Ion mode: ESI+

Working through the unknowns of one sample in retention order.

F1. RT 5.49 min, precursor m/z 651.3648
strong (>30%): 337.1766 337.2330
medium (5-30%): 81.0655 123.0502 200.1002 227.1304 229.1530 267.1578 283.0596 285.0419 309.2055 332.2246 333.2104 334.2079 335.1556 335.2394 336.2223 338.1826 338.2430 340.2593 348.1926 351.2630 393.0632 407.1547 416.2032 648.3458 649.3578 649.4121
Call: Tentatively CC(C)c1ccc2c(c1)C(=O)CC1C(C)(C(=O)O)CCCC21C (C20H26O3, [2M+Na]+). Class: Prenol lipids. This ion alone may not settle the call. (p = 0.63).
Fragment ions: 337.2330 = C18H34NaO4+; 337.1766 = C20H26NaO3+; 309.2055 = C18H29O4+; 283.0596 = C16H11O5+; 267.1578 = C15H23O4+

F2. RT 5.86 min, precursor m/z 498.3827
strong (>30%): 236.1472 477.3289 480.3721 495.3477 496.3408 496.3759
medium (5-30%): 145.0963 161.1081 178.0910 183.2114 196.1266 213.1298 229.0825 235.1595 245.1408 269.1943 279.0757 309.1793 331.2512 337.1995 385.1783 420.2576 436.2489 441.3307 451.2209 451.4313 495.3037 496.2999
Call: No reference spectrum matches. Formula: undetermined. Precursor loses H2O to 480.3721. Small ions: 145.0963 C6H13N2O2+.

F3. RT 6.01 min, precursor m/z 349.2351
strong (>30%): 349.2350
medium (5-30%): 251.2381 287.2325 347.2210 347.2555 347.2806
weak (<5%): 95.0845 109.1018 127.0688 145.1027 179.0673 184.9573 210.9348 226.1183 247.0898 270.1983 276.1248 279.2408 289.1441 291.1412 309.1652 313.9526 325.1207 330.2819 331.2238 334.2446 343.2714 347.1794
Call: Tentative composition C19H34NaO4+.

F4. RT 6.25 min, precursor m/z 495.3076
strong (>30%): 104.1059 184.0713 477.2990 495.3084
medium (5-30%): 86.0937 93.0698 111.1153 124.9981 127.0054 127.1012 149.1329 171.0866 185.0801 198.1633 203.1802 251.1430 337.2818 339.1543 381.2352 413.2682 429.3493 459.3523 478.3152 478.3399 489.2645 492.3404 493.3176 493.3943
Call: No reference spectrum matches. Formula: undetermined. Small ions: 171.0866 C6H11N4O2+, 149.1329 C11H17+, 93.0698 C7H9+.

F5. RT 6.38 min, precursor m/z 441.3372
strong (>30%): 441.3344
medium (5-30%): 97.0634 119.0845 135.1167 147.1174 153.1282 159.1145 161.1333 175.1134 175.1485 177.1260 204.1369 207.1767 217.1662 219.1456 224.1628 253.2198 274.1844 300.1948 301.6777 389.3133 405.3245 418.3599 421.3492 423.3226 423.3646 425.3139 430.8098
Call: Tentative composition C29H45O3+.

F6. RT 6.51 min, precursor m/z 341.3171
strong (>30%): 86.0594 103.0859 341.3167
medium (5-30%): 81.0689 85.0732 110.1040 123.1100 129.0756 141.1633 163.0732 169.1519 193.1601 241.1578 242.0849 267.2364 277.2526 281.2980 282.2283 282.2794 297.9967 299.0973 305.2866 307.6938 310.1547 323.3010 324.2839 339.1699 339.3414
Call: Tentative composition C20H41N2O2+. This scan alone may not settle the call. (p = 0.80).
Fragment ions: 341.3167 = precursor; 282.2794 = C18H36NO+ loss of C2H5NO; 277.2526 = C19H33O+ loss of CH8N2O; 141.1633 = C10H21+; 103.0859 = C4H11N2O+; 86.0594 = C4H8NO+; 81.0689 = C6H9+

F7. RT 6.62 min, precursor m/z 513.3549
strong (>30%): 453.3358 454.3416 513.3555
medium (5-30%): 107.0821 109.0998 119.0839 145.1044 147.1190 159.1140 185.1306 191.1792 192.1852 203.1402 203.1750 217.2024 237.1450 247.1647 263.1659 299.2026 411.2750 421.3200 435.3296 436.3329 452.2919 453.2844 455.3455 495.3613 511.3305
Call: Tentative composition C30H50NaO5+. (p = 0.88).
Fragment ions: 513.3555 = precursor; 453.3358 = C30H45O3+ loss of H5NaO2; 436.3329 = C30H44O2+•; 237.1450 = C12H22NaO3+; 203.1402 = C12H20NaO+; 191.1792 = C14H23+

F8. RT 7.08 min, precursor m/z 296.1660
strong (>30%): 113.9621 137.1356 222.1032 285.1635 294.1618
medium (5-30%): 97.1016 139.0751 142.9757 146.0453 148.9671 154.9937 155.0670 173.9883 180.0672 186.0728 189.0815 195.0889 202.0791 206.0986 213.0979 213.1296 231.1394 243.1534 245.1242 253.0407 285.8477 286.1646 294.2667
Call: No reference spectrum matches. Formula: undetermined. Small ions: 97.1016 C7H13+.

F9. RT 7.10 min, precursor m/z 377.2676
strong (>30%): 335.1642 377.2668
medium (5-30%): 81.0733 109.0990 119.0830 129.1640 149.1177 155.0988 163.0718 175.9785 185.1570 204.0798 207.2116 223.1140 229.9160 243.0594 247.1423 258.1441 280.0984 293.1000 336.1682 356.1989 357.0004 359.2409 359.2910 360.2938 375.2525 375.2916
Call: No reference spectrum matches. Formula: undetermined. Small ions: 149.1177 C7H17O3+, 129.1640 C9H21+.

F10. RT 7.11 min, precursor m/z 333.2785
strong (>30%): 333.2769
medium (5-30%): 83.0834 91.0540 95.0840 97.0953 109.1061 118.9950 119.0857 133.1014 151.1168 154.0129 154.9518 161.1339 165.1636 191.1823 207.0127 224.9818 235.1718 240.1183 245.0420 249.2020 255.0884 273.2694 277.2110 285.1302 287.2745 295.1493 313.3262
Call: Tentative composition C22H37O2+.

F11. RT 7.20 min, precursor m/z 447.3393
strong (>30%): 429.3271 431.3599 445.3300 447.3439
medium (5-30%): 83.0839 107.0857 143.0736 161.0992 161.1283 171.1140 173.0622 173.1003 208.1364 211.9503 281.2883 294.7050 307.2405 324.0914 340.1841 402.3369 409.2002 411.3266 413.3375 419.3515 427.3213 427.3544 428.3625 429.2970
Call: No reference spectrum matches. Formula: undetermined. Precursor loses H2O to 429.3271. Small ions: 161.1283 C7H17N2O2+, 107.0857 C8H11+.

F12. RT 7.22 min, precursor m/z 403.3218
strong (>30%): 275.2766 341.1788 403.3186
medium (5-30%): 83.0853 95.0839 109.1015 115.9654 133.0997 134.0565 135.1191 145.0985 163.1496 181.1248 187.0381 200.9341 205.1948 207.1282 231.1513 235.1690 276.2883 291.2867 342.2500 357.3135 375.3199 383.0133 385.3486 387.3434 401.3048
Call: Tentative composition C26H43O3+. This scan alone may not settle the call.

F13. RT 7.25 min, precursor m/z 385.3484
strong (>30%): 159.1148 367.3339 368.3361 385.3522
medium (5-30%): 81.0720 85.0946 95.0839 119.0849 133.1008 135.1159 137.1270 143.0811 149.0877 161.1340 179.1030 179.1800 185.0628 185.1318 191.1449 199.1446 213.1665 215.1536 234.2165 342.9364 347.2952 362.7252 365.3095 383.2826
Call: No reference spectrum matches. Formula: undetermined. Small ions: 143.0811 C6H11N2O2+, 135.1159 C10H15+, 133.1008 C10H13+, 119.0849 C9H11+.

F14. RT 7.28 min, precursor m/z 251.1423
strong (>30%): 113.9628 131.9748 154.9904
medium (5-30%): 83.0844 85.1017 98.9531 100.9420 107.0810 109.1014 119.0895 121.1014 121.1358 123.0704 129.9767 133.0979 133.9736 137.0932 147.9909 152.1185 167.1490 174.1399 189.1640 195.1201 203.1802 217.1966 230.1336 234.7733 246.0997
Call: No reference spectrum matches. Formula: undetermined. Small ions: 121.1014 C9H13+, 109.1014 C8H13+, 107.0810 C3H11N2O2+, 85.1017 C6H13+.

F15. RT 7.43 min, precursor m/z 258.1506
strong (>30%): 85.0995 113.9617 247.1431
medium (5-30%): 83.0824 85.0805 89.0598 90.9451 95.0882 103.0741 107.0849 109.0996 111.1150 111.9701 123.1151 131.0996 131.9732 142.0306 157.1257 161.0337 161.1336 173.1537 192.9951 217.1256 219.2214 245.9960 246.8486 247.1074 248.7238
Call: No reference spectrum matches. Formula: undetermined. Small ions: 173.1537 C10H21O2+, 107.0849 C8H11+, 89.0598 C4H9O2+.

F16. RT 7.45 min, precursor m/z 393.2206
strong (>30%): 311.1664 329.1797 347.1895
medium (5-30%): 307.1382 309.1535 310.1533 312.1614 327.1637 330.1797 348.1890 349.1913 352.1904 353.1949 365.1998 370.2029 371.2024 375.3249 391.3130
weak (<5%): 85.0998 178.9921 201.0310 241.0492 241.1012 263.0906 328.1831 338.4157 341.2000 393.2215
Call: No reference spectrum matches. Ranked ion formulas (unconfirmed): C21H33N2O3S+ (score 0.24, explains 57%).

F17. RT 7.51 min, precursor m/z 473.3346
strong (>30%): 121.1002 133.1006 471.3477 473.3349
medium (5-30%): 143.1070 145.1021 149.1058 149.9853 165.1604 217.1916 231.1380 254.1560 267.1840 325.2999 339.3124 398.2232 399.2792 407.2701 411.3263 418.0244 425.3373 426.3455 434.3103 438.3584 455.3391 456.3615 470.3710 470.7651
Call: Tentative composition C24H51NaO5P+. This scan alone may not settle the call.

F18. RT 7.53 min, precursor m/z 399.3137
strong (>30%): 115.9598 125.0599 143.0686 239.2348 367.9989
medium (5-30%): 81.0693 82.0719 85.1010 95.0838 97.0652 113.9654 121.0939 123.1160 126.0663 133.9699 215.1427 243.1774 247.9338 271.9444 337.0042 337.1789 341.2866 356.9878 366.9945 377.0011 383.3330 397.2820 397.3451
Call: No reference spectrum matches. Formula: undetermined. Small ions: 125.0599 C7H9O2+, 123.1160 C9H15+, 97.0652 C6H9O+, 85.1010 C6H13+, 81.0693 C6H9+.

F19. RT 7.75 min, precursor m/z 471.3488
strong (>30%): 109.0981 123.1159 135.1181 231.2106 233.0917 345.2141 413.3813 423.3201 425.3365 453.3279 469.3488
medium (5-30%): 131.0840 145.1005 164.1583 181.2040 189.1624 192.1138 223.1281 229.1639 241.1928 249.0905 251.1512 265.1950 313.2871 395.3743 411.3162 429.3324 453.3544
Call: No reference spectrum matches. Formula: undetermined. Small ions: 145.1005 C11H13+, 123.1159 C9H15+.
